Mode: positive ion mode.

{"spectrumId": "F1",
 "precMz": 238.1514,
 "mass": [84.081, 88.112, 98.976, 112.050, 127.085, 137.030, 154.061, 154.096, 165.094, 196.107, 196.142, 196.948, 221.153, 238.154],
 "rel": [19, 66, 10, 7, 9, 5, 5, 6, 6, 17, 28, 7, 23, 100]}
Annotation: Mass differences fit C2H2O to 196.142. Fragments with one fitting formula: 88.112 C5H14N+, 84.081 C5H10N+. tR 1035 s.

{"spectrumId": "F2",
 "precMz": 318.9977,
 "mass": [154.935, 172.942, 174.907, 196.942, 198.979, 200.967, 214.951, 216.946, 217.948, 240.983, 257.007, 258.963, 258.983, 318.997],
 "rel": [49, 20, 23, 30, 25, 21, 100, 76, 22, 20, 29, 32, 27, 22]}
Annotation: Reads as inorganic or metal-containing ion. (p = 0.65). tR 1089 s.

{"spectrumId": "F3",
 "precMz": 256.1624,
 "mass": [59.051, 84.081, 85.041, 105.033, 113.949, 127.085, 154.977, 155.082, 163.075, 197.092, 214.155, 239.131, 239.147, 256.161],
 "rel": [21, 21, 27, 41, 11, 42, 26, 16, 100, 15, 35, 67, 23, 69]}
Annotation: Fragments with one fitting formula: 84.081 C5H10N+. tR 1109 s.

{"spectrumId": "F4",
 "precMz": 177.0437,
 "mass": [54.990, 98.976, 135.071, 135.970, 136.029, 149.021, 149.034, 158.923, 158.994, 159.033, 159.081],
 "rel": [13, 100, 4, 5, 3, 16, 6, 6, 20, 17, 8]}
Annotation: Reads as metal adduct ion. (p = 0.84). tR 1125 s.

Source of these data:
Sample origin: Homo sapiens
Material: plasma
Dataset: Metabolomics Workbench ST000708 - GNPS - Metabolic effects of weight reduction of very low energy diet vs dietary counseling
Keywords: Metabolomics Workbench, ST000708, MS analysis
